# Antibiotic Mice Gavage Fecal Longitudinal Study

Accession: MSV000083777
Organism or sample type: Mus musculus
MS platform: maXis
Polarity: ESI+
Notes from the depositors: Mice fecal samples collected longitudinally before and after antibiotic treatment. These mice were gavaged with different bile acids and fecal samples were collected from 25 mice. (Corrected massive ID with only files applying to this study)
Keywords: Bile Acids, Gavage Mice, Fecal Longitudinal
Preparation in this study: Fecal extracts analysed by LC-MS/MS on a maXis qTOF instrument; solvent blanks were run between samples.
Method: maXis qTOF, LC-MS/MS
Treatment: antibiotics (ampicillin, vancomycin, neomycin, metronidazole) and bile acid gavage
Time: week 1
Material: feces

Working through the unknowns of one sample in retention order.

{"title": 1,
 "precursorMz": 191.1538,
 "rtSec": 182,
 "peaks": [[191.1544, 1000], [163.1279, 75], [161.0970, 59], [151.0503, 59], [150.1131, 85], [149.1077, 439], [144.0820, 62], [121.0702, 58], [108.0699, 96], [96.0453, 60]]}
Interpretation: Tentative composition C12H19N2+.

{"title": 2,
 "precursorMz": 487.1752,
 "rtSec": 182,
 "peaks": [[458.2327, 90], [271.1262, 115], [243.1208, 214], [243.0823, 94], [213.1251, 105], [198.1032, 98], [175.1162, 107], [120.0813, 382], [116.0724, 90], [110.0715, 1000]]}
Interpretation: Small ions: 120.0813 C8H10N+. Commonly read as 120.0813 (phenylalanine immonium), though other structures fit.

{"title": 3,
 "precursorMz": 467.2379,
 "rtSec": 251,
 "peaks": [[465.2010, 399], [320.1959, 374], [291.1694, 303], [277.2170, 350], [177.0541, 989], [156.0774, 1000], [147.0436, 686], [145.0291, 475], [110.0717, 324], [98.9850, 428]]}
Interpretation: Unknown.

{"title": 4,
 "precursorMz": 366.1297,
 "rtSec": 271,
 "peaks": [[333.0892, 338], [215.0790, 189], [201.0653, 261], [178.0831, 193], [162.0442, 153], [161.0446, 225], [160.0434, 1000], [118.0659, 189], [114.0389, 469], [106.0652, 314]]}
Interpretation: Small ions: 118.0659 C8H8N+, 106.0652 C7H8N+.

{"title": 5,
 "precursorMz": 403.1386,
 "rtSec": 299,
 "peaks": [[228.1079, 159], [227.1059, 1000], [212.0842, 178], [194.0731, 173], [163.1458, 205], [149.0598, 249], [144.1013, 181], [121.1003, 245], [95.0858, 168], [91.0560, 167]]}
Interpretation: Tentative composition C21H23O8+.
Assigned peaks: 227.1059: C15H15O2+; 212.0842: C14H12O2+•; 194.0731: C14H10O+•; 149.0598: C9H9O2+; 121.1003: C9H13+; 95.0858: C7H11+

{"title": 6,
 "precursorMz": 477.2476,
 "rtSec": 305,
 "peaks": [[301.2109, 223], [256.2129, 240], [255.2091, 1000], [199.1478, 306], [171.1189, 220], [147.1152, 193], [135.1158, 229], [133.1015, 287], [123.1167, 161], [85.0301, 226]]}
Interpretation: Small ions: 133.1015 C10H13+, 123.1167 C9H15+.

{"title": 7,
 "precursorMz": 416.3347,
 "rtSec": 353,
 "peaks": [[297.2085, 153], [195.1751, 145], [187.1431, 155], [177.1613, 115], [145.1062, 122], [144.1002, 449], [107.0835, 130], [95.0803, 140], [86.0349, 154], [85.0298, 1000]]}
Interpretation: Tentative composition C23H46NO5+.

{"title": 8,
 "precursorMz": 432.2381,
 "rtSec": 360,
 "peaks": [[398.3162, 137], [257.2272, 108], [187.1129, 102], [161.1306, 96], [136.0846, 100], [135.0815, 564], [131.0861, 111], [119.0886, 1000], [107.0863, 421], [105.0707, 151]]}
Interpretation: Tentative composition C24H34NO6+.

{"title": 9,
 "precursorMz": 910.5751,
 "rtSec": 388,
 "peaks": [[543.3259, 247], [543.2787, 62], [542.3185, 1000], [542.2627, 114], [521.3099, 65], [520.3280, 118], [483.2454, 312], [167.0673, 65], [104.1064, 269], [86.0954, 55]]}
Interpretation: Small ions: 104.1064 C5H14NO+, 86.0954 C5H12N+. Commonly read as 104.1064 (choline), though other structures fit.
